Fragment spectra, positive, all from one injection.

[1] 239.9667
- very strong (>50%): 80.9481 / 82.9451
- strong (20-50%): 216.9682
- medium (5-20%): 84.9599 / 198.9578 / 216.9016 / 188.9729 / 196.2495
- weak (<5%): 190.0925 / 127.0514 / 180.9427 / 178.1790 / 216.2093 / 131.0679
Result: Likely inorganic or metal-containing ion. RT = 0.6 min

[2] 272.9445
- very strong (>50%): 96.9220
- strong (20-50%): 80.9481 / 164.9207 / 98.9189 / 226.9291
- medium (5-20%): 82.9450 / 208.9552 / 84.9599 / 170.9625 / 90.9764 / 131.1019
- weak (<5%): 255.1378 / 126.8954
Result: Likely inorganic or metal-containing ion. RT = 0.6 min

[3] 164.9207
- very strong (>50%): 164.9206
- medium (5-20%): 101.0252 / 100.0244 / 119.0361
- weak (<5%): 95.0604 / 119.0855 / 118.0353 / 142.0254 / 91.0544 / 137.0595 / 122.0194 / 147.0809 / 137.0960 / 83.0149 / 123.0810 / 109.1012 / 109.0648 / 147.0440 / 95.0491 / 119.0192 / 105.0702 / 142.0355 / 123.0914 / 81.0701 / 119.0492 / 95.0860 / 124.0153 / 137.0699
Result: No confident match or formula. RT = 0.7 min

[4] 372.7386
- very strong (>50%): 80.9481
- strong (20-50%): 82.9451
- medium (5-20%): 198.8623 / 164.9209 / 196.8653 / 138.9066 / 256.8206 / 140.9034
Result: Likely inorganic or metal-containing ion. RT = 0.7 min

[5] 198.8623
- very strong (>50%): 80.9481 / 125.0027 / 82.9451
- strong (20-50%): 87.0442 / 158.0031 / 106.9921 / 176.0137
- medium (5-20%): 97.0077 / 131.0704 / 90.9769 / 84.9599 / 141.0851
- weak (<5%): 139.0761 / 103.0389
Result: Likely inorganic or metal-containing ion. This scan alone may not settle the call. RT = 0.7 min

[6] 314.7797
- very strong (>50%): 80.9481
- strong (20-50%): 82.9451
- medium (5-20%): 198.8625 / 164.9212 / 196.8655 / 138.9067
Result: Likely inorganic or metal-containing ion. RT = 0.7 min

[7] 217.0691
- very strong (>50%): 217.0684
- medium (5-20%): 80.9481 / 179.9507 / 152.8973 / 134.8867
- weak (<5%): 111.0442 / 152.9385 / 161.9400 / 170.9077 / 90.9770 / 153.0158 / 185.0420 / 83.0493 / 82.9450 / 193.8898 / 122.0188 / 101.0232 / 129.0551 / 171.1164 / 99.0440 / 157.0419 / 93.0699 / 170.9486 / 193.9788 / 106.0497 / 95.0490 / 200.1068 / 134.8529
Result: Likely inorganic or metal-containing ion. This scan alone may not settle the call. RT = 0.7 min

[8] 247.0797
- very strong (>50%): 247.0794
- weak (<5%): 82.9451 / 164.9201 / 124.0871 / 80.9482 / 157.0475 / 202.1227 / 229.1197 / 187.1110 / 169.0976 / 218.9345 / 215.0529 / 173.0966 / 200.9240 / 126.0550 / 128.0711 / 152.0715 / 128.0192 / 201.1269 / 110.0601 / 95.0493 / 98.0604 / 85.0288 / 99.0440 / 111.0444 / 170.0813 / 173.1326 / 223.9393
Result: Neutral losses: CH4O to 215.0529. Fragments with one fitting formula: 170.0813 C8H12NO3+, 128.0711 C6H10NO2+, 126.0550 C6H8NO2+, 124.0871 C6H10N3+, 111.0444 C6H7O2+, 110.0601 C6H8NO+, 99.0440 C5H7O2+, 98.0604 C5H8NO+, 95.0493 C6H7O+, 85.0288 C4H5O2+. RT = 0.7 min

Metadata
Source given for the study: environmental samples
Instrument: Q Exactive
Extract: solid phase extraction (PPL), methanol
Method: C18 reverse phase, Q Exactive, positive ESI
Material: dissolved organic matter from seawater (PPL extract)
Title: Lab ETNP 2017 and 2018
